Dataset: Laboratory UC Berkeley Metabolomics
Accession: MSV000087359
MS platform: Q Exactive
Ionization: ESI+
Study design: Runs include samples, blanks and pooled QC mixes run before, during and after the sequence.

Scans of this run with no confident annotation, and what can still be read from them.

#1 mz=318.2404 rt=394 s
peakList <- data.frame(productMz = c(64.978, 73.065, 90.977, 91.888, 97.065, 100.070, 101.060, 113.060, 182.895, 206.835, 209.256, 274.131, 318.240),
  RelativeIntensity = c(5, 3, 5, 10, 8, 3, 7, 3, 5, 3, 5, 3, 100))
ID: Ion formula C18H33NNaO2+; adduct and structure open. Another ion of the same compound would help confirm this.

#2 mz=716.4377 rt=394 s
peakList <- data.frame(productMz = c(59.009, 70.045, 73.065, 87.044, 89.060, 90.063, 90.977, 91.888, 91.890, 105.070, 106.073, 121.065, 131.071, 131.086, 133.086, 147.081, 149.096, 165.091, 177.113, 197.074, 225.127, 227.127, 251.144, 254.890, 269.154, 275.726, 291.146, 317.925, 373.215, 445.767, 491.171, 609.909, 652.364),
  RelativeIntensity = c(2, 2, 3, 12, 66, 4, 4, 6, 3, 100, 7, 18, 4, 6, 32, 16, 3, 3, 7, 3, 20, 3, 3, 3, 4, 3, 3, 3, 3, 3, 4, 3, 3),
  ann = c(NA, NA, NA, "C4H7O2+", NA, NA, NA, NA, NA, "C8H9+", NA, "C8H9O+", NA, "C10H11+", NA, "C10H11O+", NA, NA, NA, NA, "C16H17O+", NA, NA, NA, NA, NA, NA, NA, NA, NA, NA, NA, NA))
ID: Tentative composition C40H62NO10+. Confidence 0.57.

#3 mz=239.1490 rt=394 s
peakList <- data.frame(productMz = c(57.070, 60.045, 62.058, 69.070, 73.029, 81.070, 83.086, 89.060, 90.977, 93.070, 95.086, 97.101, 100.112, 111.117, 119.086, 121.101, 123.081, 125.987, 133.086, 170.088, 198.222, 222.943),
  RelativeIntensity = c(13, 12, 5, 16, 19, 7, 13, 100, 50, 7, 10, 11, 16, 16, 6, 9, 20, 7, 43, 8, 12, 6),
  ann = c("C4H9+", NA, NA, "C5H9+", "C3H5O2+", "C6H9+", "C6H11+", "C4H9O2+ from *CCOCCO", NA, "C7H9+", "C7H11+", "C7H13+", NA, "C8H15+", "C9H11+", "C9H13+", "C8H11O+", NA, "C6H13O3+ from *CCOCCOCCO", NA, NA, NA))
ID: Likely pentaethylene glycol, OCCOCCOCCOCCOCCO (C10H22O6, [M+H]+). Class: Organooxygen compounds. Confidence 0.82.
Chance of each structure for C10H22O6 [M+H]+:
- pentaethylene glycol, OCCOCCOCCOCCOCCO, p=82%
- other, p=18%

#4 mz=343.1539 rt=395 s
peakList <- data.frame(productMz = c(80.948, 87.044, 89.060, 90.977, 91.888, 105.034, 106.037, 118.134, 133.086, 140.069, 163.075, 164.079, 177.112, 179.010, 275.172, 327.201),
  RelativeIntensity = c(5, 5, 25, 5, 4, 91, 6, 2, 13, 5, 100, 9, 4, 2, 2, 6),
  ann = c(NA, "C4H7O2+", NA, NA, NA, "C7H5O+", NA, NA, NA, NA, "C10H11O2+", NA, NA, NA, NA, NA))
ID: Tentatively Di(propylene glycol) dibenzoate, CC(COCC(C)OC(=O)c1ccccc1)OC(=O)c1ccccc1 (C20H22O5, [M+H]+). Class: Benzene and substituted derivatives. Confidence 0.58.
Chance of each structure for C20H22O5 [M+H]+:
- Di(propylene glycol) dibenzoate, CC(COCC(C)OC(=O)c1ccccc1)OC(=O)c1ccccc1, p=58%
- 2-(2-benzoyloxypropoxy)propyl benzoate, CC(COC(=O)c1ccccc1)OCC(C)OC(=O)c1ccccc1, p=11%
- 3-(3-benzoyloxypropoxy)propyl benzoate, O=C(OCCCOCCCOC(=O)c1ccccc1)c1ccccc1, p=10%
- 2-(1-benzoyloxypropan-2-yloxy)propyl benzoate, CC(COC(=O)c1ccccc1)OC(C)COC(=O)c1ccccc1, p=9%
- other, p=12%

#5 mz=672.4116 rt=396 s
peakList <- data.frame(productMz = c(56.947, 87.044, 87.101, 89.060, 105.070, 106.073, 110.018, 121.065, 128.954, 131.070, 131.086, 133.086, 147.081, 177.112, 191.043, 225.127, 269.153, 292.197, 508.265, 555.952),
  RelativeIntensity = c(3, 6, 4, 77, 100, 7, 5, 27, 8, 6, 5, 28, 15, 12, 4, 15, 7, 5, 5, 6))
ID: By mass alone: 105.070 C8H9+, 89.060 C4H9O2+, 87.044 C4H7O2+. Often a marker: 89.060 (polyethylene glycol unit); isomers are possible. No confident formula. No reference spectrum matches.

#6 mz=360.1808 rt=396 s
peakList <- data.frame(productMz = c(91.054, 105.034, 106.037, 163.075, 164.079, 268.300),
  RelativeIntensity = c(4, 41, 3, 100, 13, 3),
  ann = c(NA, "C7H5O+", NA, "C10H11O2+", NA, NA))
ID: Tentatively Di(propylene glycol) dibenzoate, CC(COCC(C)OC(=O)c1ccccc1)OC(=O)c1ccccc1 (C20H22O5, [M+NH4]+). Class: Benzene and substituted derivatives. Confidence 0.63.
Chance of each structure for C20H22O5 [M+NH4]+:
- Di(propylene glycol) dibenzoate, CC(COCC(C)OC(=O)c1ccccc1)OC(=O)c1ccccc1, p=63%
- 2-(2-benzoyloxypropoxy)propyl benzoate, CC(COC(=O)c1ccccc1)OCC(C)OC(=O)c1ccccc1, p=14%
- 2-(1-benzoyloxypropan-2-yloxy)propyl benzoate, CC(COC(=O)c1ccccc1)OC(C)COC(=O)c1ccccc1, p=6%
- 3-(3-benzoyloxypropoxy)propyl benzoate, O=C(OCCCOCCCOC(=O)c1ccccc1)c1ccccc1, p=4%
- other, p=13%

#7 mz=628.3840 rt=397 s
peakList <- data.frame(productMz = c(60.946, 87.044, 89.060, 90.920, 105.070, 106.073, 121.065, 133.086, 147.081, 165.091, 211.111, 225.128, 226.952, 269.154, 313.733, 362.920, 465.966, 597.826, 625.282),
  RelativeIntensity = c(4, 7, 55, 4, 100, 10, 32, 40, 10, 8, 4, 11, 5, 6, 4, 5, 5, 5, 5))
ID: By mass alone: 105.070 C8H9+, 89.060 C4H9O2+, 87.044 C4H7O2+. Often a marker: 89.060 (polyethylene glycol unit); isomers are possible. Candidate ion formulas, none certain: C36H54NO8+ (score 0.20, explains 69%). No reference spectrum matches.

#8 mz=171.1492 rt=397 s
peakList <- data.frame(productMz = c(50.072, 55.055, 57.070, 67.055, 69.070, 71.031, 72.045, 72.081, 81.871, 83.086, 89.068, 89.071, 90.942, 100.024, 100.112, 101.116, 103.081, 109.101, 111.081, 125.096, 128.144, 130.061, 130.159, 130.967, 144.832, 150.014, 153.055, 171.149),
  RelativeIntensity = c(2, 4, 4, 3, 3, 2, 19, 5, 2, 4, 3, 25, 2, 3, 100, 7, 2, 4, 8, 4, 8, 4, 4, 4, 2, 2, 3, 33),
  ann = c(NA, "C4H7+", NA, NA, NA, NA, "C3H6NO+", "C4H10N+", NA, "C6H11+", NA, "C3H9N2O+", NA, NA, "C6H14N+", NA, NA, NA, "C7H11O+", NA, "C8H18N+", NA, NA, NA, NA, NA, NA, "C9H19N2O+ (precursor)"))
ID: C9H19N2O+; most likely C9H18N2O as [M+H]+. No structure assigned. Confidence 0.89.
Chance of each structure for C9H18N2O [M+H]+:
- 3-amino-N-cyclohexylpropanamide, NCCC(=O)NC1CCCCC1, p=4%
- 1-Cyclohexyl-3-ethylurea, CCNC(=O)NC1CCCCC1, p=4%
- 2-amino-N-cyclohexylpropanamide, CC(N)C(=O)NC1CCCCC1, p=3%
- other, p=89%

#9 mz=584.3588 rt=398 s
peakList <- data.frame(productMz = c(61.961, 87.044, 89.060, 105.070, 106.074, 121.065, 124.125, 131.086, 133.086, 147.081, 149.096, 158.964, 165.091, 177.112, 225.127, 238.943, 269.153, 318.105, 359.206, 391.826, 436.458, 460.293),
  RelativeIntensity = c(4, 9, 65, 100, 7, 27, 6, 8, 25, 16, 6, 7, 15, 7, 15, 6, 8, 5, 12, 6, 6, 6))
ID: By mass alone: 131.086 C10H11+, 105.070 C8H9+, 89.060 C4H9O2+, 87.044 C4H7O2+. Often a marker: 89.060 (polyethylene glycol unit); isomers are possible. No confident formula. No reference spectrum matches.

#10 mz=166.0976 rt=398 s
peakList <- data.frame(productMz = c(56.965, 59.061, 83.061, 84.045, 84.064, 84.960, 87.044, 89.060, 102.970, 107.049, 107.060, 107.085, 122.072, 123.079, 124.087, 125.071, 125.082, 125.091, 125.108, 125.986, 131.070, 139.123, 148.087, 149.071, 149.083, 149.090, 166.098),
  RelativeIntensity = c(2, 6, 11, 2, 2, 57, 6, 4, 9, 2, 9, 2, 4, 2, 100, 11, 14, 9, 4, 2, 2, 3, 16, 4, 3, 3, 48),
  ann = c(NA, "C2H7N2+", "C4H7N2+", NA, NA, NA, NA, NA, NA, NA, "C6H7N2+", NA, NA, NA, "C6H10N3+", "C6H9N2O+", NA, NA, NA, NA, NA, NA, "C8H10N3+", NA, NA, NA, "C8H12N3O+ (precursor)"))
ID: C8H12N3O+; most likely C8H11N3O as [M+H]+. No structure assigned. Confidence 0.86.
Chance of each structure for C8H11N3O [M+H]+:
- N-(2,4-diaminophenyl)acetamide, CC(=O)Nc1ccc(N)cc1N, p=8%
- CC(=O)Nc1cnc(C)nc1C (in silico), p=5%
- N-(2,5-dimethylpyrimidin-4-yl)acetamide, CC(=O)Nc1nc(C)ncc1C (in silico), p=3%
- other, p=84%

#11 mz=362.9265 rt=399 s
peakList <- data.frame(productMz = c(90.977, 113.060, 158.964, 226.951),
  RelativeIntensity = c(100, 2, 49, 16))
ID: Reads as salt cluster ion (C5H5O10Na6+). Confidence 0.94.

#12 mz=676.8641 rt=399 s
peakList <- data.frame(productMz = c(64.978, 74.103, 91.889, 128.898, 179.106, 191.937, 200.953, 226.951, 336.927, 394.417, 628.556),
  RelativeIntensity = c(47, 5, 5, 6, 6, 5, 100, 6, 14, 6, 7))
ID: Reads as inorganic or metal-containing ion. Confidence 0.80.

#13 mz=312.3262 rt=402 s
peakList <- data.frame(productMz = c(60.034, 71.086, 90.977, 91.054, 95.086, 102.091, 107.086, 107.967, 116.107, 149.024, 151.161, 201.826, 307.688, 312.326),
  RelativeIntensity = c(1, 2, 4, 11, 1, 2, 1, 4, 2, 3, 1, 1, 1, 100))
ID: Tentative composition C20H42NO+. A better scan would help confirm this.

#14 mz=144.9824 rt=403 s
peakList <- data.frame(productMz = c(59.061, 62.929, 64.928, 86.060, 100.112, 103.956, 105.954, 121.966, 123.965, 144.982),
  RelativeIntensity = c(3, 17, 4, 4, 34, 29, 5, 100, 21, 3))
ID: Reads as inorganic or metal-containing ion. Confidence 0.80.

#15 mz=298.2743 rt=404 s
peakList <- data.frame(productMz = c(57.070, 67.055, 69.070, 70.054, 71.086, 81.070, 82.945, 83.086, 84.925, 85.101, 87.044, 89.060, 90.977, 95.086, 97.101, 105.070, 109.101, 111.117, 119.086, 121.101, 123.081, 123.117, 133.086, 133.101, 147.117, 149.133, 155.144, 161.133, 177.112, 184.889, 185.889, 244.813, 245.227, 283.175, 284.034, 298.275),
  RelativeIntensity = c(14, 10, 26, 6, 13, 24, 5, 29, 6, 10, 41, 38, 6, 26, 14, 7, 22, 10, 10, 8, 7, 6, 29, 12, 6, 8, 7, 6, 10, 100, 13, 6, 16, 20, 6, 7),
  ann = c("C4H9+", "C5H7+", "C5H9+", NA, "C5H11+", "C6H9+", NA, "C6H11+", NA, "C6H13+", "C4H7O2+", NA, NA, "C7H11+", "C7H13+", "C8H9+", "C8H13+", "C8H15+", "C9H11+", "C9H13+", "C8H11O+", "C9H15+", NA, "C10H13+", "C11H15+", "C11H17+", "C10H19O+", "C12H17+", NA, NA, NA, NA, "C18H29+", NA, NA, "C18H36NO2+ (precursor)"))
ID: Ion formula C18H36NO2+; adduct and structure open. Confidence 0.99.

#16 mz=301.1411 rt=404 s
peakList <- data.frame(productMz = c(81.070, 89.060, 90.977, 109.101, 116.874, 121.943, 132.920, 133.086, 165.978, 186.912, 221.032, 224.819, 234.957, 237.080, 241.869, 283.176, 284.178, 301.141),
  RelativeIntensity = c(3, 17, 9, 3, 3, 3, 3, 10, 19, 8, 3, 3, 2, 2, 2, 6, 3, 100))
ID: Tentative composition C16H22NaO4+.
